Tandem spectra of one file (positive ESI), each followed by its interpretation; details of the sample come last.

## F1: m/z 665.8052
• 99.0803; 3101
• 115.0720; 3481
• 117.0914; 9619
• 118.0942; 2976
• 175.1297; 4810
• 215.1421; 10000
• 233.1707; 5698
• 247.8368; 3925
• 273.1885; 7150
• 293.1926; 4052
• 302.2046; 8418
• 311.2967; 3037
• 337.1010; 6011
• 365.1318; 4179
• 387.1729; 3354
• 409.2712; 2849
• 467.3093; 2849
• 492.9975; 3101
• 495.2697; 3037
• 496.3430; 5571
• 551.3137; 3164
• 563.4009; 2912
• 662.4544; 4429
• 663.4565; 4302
Likely inorganic or metal-containing ion. This scan alone may not settle the call. (p = 0.78). Eluted at 9.9 min.

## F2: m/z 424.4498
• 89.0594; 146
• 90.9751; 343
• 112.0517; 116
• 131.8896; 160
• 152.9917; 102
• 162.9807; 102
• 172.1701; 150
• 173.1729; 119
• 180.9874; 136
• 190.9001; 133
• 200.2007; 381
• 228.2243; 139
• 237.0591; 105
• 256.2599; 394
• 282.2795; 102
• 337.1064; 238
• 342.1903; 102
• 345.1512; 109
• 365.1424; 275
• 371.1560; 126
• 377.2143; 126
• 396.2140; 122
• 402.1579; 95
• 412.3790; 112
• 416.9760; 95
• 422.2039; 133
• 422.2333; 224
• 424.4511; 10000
Ion formula probably C28H58NO+. This scan alone may not settle the call. Eluted at 10.0 min.

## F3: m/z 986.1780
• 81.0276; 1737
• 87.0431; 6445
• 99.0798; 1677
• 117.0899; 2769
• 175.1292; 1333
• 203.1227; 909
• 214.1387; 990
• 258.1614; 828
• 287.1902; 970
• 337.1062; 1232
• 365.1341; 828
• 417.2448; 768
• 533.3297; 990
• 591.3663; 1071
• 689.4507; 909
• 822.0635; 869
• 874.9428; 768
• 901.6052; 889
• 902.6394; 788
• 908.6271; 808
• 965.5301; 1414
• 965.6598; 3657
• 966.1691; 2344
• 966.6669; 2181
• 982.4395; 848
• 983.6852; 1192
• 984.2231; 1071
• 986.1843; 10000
Precursor loses HF to 966.1691. By mass alone: 87.0431 C4H7O2+. Eluted at 10.1 min.

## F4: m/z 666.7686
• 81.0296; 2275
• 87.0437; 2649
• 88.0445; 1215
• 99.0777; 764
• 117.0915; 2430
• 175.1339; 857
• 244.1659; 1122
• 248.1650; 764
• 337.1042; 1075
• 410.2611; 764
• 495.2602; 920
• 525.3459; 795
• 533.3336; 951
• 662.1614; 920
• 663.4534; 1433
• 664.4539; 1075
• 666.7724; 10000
Likely inorganic or metal-containing ion. This scan alone may not settle the call. (p = 0.74). Eluted at 10.1 min.

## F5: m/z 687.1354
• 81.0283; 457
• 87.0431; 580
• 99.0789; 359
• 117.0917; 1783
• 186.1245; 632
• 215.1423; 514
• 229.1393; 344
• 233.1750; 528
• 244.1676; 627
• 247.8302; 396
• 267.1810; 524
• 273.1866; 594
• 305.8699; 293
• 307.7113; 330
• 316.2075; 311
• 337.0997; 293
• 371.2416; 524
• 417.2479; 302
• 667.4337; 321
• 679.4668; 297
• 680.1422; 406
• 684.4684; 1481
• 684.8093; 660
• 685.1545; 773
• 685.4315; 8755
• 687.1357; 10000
By mass alone: 117.0917 C6H13O2+, 87.0431 C4H7O2+. Eluted at 10.2 min.

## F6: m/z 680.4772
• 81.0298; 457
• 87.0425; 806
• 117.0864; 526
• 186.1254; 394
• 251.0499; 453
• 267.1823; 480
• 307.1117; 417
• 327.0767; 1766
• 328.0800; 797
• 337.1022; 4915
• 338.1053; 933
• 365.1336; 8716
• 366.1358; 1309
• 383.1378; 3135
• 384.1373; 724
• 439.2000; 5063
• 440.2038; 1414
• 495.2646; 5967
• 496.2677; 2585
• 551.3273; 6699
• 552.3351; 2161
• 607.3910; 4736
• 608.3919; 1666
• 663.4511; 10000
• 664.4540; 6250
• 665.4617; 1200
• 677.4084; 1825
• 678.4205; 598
[M+NH4]+ of C42H63O4P, probably Tris(2,4-di-tert-butylphenyl)phosphate, CC(C)(C)c1ccc(OP(=O)(Oc2ccc(C(C)(C)C)cc2C(C)(C)C)Oc2ccc(C(C)(C)C)cc2C(C)(C)C)c(C(C)(C)C)c1. Eluted at 10.3 min.

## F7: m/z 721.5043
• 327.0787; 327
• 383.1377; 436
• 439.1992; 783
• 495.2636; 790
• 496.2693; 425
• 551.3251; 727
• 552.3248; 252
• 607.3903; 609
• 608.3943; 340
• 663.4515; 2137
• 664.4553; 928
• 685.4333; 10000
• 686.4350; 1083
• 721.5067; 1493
Ion formula probably C44H70N2O4P+. This ion alone may not settle the call. Much of the strong signal is not assigned to this ion. Eluted at 10.3 min.

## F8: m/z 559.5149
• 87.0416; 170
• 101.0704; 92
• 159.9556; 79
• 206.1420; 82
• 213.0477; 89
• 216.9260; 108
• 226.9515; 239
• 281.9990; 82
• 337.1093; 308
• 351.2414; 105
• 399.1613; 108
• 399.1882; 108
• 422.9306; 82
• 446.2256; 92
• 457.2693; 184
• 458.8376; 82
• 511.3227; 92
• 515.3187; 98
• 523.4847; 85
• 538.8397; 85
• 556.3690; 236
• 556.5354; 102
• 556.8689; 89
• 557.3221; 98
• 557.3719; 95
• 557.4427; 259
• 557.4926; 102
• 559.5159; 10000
Ion formula probably C34H68N2NaO2+. This ion alone may not settle the call. Eluted at 10.4 min.

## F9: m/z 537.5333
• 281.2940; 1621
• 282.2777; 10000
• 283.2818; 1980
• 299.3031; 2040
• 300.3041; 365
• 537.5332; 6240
[M+H]+ of C34H68N2O2; a weak lead is N-[2-(hexadecanoylamino)ethyl]hexadecanamide, CCCCCCCCCCCCCCCC(=O)NCCNC(=O)CCCCCCCCCCCCCCC or something close to it. (p = 0.68). Eluted at 10.5 min.
Peak formulas, by exact mass: 537.5332 C34H69N2O2+ precursor | 282.2777 C18H36NO+ | 281.2940 C18H37N2+
Chance of each structure for C34H68N2O2 [M+H]+: N-[2-(hexadecanoylamino)ethyl]hexadecanamide, CCCCCCCCCCCCCCCC(=O)NCCNC(=O)CCCCCCCCCCCCCCC, p=68% | none of these, p=32%

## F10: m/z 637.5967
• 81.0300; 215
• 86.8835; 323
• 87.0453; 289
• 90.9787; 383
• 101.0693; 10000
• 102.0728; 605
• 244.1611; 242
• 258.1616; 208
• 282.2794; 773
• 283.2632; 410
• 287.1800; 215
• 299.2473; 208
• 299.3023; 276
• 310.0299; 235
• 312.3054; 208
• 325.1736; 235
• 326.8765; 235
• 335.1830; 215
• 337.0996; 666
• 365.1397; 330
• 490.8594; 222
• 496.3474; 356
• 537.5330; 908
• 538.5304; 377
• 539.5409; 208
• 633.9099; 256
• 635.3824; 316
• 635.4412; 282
Likely inorganic or metal-containing ion. This scan alone may not settle the call. (p = 0.64). Eluted at 10.5 min.

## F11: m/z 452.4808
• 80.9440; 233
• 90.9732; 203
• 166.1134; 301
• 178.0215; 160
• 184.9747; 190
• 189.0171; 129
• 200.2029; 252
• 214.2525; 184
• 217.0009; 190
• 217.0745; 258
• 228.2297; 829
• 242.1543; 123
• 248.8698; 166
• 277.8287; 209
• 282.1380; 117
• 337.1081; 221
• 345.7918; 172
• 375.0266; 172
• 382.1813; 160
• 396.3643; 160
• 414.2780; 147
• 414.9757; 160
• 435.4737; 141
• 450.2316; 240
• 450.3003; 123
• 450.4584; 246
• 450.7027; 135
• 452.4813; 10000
Ion formula probably C30H62NO+. This scan alone may not settle the call. Eluted at 10.7 min.

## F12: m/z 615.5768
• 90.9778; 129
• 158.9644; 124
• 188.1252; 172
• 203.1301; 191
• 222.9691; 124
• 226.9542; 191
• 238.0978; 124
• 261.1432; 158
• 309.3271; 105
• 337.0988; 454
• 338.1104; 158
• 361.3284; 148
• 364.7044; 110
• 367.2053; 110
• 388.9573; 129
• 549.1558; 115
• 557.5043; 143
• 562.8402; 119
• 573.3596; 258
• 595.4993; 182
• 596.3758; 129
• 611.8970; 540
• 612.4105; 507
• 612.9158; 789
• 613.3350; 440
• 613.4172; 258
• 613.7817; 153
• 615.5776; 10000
Ion formula probably C38H76N2NaO2+. This ion alone may not settle the call. Eluted at 10.8 min.

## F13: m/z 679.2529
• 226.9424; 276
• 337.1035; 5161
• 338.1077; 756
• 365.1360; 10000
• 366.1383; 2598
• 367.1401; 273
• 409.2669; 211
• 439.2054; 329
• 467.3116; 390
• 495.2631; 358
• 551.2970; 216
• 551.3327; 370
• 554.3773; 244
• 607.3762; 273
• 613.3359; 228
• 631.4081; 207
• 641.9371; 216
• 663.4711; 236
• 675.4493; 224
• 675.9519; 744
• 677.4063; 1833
Candidate ion formulas, none certain: C26H44N2NaO17+ (64% of fragment height). Eluted at 11.0 min.

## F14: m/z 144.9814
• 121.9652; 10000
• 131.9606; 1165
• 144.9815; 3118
Likely inorganic or metal-containing ion. (p = 0.80). Eluted at 11.0 min.

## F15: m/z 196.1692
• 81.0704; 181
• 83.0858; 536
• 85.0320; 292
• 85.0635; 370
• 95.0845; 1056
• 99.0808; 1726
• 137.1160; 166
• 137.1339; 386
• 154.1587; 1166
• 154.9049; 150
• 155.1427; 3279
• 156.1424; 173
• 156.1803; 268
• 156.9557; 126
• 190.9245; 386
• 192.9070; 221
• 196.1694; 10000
Ion formula probably C12H22NO+. (p = 0.88). Eluted at 11.1 min.
Peak formulas, by exact mass: 196.1694 C12H22NO+ precursor | 155.1427 C10H19O+ (C2H3N lost) | 154.1587 C10H20N+ (C2H2O lost) | 99.0808 C6H11O+ (C6H11N lost) | 95.0845 C7H11+ | 83.0858 C6H11+ | 81.0704 C6H9+

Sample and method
Acquired on: maXis
Run type: blank
Data set: Danone fermentation study
Tags: fecal, fermentation, fermented foods
MassIVE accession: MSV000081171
